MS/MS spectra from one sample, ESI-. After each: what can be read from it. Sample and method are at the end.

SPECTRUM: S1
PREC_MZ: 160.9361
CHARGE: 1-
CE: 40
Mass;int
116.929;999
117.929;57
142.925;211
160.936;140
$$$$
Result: Likely inorganic or metal-containing ion. Confidence 0.80. It comes off at 437 s.

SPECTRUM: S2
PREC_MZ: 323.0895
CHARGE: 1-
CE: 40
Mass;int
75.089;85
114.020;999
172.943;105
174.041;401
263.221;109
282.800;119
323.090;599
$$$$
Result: Candidate ion formulas, none certain: C14H15N2O7-, score 0.79. If right, neutral C14H16N2O7, [M-H]-. Assuming C14H15N2O7-: fragments: 174.041 C6H8NO5-, 114.020 C4H4NO3-. It comes off at 438 s.

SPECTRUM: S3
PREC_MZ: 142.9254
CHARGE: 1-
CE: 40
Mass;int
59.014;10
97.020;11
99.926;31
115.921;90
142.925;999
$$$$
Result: Ion formula probably C3BrN2-. A better scan would help confirm this. It comes off at 438 s.

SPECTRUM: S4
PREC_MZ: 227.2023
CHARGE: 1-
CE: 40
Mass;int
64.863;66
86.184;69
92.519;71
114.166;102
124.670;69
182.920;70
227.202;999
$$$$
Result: Ion formula probably C14H27O2-. A better scan would help confirm this. It comes off at 438 s.

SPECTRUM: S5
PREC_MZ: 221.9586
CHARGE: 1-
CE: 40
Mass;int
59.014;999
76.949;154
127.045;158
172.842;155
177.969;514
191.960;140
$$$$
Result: Mass differences fit CO2 to 177.969. It comes off at 439 s.

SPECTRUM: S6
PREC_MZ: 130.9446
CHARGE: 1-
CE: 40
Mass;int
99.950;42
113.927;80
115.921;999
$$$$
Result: Likely inorganic or metal-containing ion. A better scan would help confirm this. Confidence 0.78. It comes off at 442 s.

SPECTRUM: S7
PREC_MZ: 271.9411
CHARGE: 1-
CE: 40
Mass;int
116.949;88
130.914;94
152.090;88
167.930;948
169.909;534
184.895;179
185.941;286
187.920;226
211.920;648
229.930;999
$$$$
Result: Likely inorganic or metal-containing ion. Confidence 0.80. It comes off at 442 s.

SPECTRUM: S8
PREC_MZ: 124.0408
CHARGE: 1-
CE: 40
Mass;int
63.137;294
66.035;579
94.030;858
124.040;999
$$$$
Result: Ion C6H6NO2-, likely [M-H]- of C6H7NO2; structure open. Class: Organooxygen compounds. Confidence 0.99. It comes off at 443 s.
Structure candidates for C6H7NO2 [M-H]-, most likely first: 5-(hydroxymethyl)-1H-pyrrole-2-carbaldehyde, O=Cc1ccc(CO)[nH]1 33%; 4-(hydroxymethyl)-1H-pyrrole-2-carbaldehyde, O=Cc1cc(CO)c[nH]1 11%; 3-(hydroxymethyl)-1H-pyrrole-2-carbaldehyde, O=Cc1[nH]ccc1CO 3%; other 53%
Peak formulas, by exact mass: 66.035: C4H4N- (loss of C2H2O2); 94.030: C5H4NO- (loss of CH2O); 124.040: C6H6NO2- precursor

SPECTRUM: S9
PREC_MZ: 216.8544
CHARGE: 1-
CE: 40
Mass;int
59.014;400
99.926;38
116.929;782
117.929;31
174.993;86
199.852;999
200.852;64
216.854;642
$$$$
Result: Likely inorganic or metal-containing ion. Confidence 0.80. It comes off at 443 s.

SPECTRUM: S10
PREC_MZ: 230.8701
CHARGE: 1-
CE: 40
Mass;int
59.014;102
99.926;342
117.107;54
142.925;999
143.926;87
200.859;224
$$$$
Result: Likely inorganic or metal-containing ion. Confidence 0.80. It comes off at 444 s.

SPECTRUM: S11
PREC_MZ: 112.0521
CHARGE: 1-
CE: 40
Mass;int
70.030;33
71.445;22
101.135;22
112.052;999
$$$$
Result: The ion is C4H6N3O-. A better scan would help confirm this. It comes off at 446 s.

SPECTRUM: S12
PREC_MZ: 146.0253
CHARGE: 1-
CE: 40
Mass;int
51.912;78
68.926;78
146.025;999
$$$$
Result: Ion formula probably C8H4NO2-. A better scan would help confirm this. It comes off at 447 s.

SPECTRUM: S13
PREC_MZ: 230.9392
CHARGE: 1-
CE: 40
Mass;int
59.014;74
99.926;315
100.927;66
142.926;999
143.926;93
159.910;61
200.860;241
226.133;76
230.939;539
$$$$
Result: Likely inorganic or metal-containing ion. Confidence 0.80. The spectrum may be mixed. It comes off at 448 s.

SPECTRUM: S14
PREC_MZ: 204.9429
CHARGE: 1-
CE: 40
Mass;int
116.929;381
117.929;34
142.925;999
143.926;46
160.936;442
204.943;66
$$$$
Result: Likely inorganic or metal-containing ion. Confidence 0.80. It comes off at 448 s.

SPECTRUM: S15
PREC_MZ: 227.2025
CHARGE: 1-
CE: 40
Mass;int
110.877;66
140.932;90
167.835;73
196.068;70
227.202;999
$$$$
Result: The ion is C14H27O2-. It comes off at 449 s.

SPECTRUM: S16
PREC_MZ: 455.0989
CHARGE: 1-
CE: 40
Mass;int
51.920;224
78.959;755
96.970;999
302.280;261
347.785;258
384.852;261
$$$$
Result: [M-H]- of C17H21N4O9P; best candidate, uncertain: flavin mononucleotide, Cc1cc2nc3c(O)nc(=O)nc-3n(CC(O)C(O)C(O)COP(=O)(O)O)c2cc1C. Class: Pteridines and derivatives. Confidence 0.62. It comes off at 449 s.
Structure candidates for C17H21N4O9P [M-H]-, most likely first: flavin mononucleotide, Cc1cc2nc3c(O)nc(=O)nc-3n(CC(O)C(O)C(O)COP(=O)(O)O)c2cc1C 62%; Cc1cc2nc3c(=O)[nH]c(=O)nc-3n(CC(O)C(OP(=O)(O)O)C(O)CO)c2cc1C 6%; Cc1cc2nc3c(=O)[nH]c(=O)nc-3n(CC(O)C(O)C(CO)OP(=O)(O)O)c2cc1C 5%; Cc1ccc2c(nc3c(=O)[nH]c(=O)nc-3n2CC(O)C(O)C(O)COP(=O)(O)O)c1C 5%; other 22%
Peak formulas, by exact mass: 78.959: O3P-; 96.970: H2O4P-

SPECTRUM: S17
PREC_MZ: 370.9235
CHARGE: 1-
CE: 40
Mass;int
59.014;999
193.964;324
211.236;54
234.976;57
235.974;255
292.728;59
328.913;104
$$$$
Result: Likely inorganic or metal-containing ion. Confidence 0.80. It comes off at 450 s.

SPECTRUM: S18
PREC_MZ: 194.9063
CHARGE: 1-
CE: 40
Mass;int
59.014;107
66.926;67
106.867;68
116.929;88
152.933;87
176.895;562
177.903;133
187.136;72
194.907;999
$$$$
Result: Likely inorganic or metal-containing ion. Confidence 0.80. It comes off at 450 s.

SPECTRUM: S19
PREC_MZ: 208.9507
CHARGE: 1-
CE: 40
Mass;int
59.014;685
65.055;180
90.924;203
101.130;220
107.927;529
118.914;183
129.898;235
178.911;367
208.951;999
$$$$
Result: Likely inorganic or metal-containing ion. Confidence 0.80. It comes off at 451 s.

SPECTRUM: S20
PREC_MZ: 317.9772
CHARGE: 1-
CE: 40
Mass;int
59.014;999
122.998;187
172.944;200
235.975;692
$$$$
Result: Reads as salt cluster ion (C6H11NO8PNaK-). Confidence 0.84. It comes off at 452 s.

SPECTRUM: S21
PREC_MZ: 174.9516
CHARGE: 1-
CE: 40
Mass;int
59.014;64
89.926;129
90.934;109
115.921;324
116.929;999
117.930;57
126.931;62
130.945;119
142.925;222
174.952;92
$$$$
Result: Likely inorganic or metal-containing ion. Confidence 0.80. The spectrum may be mixed. It comes off at 455 s.

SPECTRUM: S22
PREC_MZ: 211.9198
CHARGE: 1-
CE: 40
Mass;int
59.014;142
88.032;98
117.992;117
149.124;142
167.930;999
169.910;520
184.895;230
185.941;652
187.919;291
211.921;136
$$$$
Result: Likely inorganic or metal-containing ion. Confidence 0.80. It comes off at 455 s.

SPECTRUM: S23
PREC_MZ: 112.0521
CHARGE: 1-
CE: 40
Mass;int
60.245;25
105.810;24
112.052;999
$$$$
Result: The ion is C4H6N3O-. A better scan would help confirm this. It comes off at 457 s.

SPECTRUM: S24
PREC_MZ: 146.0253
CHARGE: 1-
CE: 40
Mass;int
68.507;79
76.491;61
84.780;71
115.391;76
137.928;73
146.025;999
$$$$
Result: Ion formula probably C8H4NO2-. A better scan would help confirm this. It comes off at 458 s.

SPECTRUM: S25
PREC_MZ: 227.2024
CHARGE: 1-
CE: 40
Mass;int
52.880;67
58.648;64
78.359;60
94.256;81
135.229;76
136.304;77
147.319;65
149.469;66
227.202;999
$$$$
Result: Ion formula probably C14H27O2-. A better scan would help confirm this. It comes off at 459 s.

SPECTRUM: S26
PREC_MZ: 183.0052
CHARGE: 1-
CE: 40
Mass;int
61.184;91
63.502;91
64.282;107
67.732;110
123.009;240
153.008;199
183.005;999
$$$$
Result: Ion C6H3N2O5-, likely [M-H]- of C6H4N2O5; structure open. It comes off at 460 s.

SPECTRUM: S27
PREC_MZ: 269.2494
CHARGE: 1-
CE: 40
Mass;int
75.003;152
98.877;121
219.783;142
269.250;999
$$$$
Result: The ion is C17H33O2-. It comes off at 461 s.

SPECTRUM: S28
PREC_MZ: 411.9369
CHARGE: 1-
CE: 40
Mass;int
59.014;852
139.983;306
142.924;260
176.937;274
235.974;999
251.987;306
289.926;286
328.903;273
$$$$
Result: Likely inorganic or metal-containing ion. Confidence 0.65. It comes off at 461 s.

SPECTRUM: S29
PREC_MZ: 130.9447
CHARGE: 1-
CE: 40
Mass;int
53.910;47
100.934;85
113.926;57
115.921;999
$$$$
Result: Likely inorganic or metal-containing ion. Confidence 0.80. It comes off at 462 s.

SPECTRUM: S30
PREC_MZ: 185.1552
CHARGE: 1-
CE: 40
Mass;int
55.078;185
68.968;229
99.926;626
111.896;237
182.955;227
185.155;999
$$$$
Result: The ion is C11H21O2-. The spectrum may be mixed. It comes off at 463 s.

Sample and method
Organism or sample type: Mus musculus
Acquired on: Thermo Q Exactive HF hybrid Orbitrap
Preparation in this study: Cortex ground in liquid nitrogen, extracted with 80% methanol, diluted to 53% methanol, centrifuged. Reversed-phase UHPLC (Hypersil GOLD aQ) on Q Exactive HF, positive and negative modes; Compound Discoverer 3.1.
Sample: genotype: Shank3b knockout; material: anterior cingulate cortex; treatment: KO; chromatography: Reversed phase; Thermo Hypersil GOLD aQ (100 x 2.1mm,1.9um); sample source: Anterior Cingulate Cortex
Project: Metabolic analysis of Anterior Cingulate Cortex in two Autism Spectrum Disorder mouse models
